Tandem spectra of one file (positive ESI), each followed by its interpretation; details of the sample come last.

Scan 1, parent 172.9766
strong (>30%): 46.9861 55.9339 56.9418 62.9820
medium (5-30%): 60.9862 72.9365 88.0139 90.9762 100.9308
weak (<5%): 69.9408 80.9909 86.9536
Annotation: Likely inorganic or metal-containing ion. (p = 0.80). Retention 2.0 min.

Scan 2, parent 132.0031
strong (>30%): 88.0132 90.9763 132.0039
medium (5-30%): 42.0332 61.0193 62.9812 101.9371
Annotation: Likely inorganic or metal-containing ion. This scan alone may not settle the call. (p = 0.78). Retention 2.0 min.

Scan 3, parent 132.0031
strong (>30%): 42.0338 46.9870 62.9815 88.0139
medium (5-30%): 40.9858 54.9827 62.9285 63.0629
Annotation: Likely inorganic or metal-containing ion. (p = 0.80). Retention 2.0 min.

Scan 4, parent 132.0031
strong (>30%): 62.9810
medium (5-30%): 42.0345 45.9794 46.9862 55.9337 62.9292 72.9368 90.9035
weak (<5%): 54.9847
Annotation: Likely inorganic or metal-containing ion. (p = 0.80). Retention 2.0 min.

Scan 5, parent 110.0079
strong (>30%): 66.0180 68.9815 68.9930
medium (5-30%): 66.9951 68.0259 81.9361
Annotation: Tentative composition CH4NO5+. Much of the strong signal is not assigned to this ion. Retention 2.0 min.

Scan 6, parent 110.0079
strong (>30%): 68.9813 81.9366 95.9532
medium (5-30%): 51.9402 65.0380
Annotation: Likely inorganic or metal-containing ion. (p = 0.80). Retention 2.0 min.

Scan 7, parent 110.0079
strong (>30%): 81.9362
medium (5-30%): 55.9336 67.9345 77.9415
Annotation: Likely inorganic or metal-containing ion. This scan alone may not settle the call. (p = 0.78). Retention 2.0 min.

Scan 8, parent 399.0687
strong (>30%): 381.0597 [C20H13O8+ (loss of H2O)] 399.0709 [C20H15O9+ precursor]
medium (5-30%): 325.0664 [C18H13O6+ (loss of C2H2O3)] 353.0644 [C19H13O7+ (loss of CH2O2)] 371.0701
weak (<5%): 89.0579 303.0503 [C15H11O7+ (loss of C5H4O2)] 313.0713 [C17H13O6+ (loss of C3H2O3)] 363.0402 381.3724
Annotation: Ion C20H15O9+, likely [M+H]+ of C20H14O9; structure open. (p = 0.84). Retention 2.0 min.
Candidates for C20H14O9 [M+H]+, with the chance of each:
6% COc1cc(OC)c2c(c1)C(=O)c1c(O)c3c(c(O)c1C2=O)C1(O)C=COC1O3 (in silico)
4% COc1c(C=O)c(C=O)c2c(C=O)c(C(C)C(=O)O)c(C=O)c(C=O)c2c1C=O
90% none of these

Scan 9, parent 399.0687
strong (>30%): 325.0691 [C18H13O6+ (loss of C2H2O3)] 353.0635 [C19H13O7+ (loss of CH2O2)] 381.0601 [C20H13O8+ (loss of H2O)]
medium (5-30%): 167.0840 [C13H11+] 247.0598 [C13H11O5+] 265.8967 271.0920 275.0520 [C14H11O6+] 281.0816 [C17H13O4+] 297.0741 [C17H13O5+] 303.0496 [C15H11O7+ (loss of C5H4O2)]
weak (<5%): 196.8975 257.0336 382.7969
Annotation: Ion C20H15O9+, likely [M+H]+ of C20H14O9; structure open. (p = 0.85). Retention 2.0 min.
Candidates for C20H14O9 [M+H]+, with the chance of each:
6% COc1cc(OC)c2c(c1)C(=O)c1c(O)c3c(c(O)c1C2=O)C1(O)C=COC1O3 (in silico)
4% COc1c(C=O)c(C=O)c2c(C=O)c(C(C)C(=O)O)c(C=O)c(C=O)c2c1C=O
90% none of these

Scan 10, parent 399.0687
strong (>30%): 229.0488 [C13H9O4+] 307.0591 [C18H11O5+ (loss of C2H4O4)] 325.0717 [C18H13O6+ (loss of C2H2O3)]
medium (5-30%): 67.0174 [C4H3O+] 69.0327 [C4H5O+] 223.0734 [C15H11O2+] 243.0287 [C13H7O5+] 251.0680 [C16H11O3+] 257.0392 269.0793 [C16H13O4+] 279.0639 [C17H11O4+] 281.0818 [C17H13O4+] 335.0555 [C19H11O6+ (loss of CH2O2 + H2O)] 353.0662 [C19H13O7+ (loss of CH2O2)]
Annotation: Ion C20H15O9+, likely [M+H]+ of C20H14O9; structure open. (p = 0.74). Retention 2.0 min.

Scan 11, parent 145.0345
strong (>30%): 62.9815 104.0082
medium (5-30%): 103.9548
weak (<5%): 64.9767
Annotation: Likely inorganic or metal-containing ion. This scan alone may not settle the call. (p = 0.67). Retention 2.0 min.

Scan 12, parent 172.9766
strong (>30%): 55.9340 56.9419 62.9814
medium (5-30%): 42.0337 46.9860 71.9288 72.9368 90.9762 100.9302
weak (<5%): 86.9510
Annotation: Likely inorganic or metal-containing ion. (p = 0.80). Retention 2.0 min.

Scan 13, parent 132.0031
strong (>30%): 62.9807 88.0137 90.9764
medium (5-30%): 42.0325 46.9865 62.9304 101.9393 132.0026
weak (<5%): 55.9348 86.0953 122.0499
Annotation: Likely inorganic or metal-containing ion. This scan alone may not settle the call. (p = 0.78). Retention 2.0 min.

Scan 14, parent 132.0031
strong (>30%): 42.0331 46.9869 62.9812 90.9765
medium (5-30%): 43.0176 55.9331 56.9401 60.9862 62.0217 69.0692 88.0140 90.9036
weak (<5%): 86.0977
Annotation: Likely inorganic or metal-containing ion. (p = 0.80). Retention 2.0 min.

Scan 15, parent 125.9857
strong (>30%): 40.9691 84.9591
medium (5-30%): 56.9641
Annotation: Likely inorganic or metal-containing ion. (p = 0.80). Retention 2.1 min.

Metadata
Species: Penicillium atrosanguineum
MS platform: 6545 Q-TOF LC/MS
Study design: Wild type Penicillium species were grown on different media to find what triggers production of the pigment phoenicin. Runs cover several media for P. atrosanguineum, and CY30 versus CY90 media for four species.
Extract: methanol 1:1
Genotype: wild type
Strain: 34669
Medium: PDB Difco
Time: 11 days
Data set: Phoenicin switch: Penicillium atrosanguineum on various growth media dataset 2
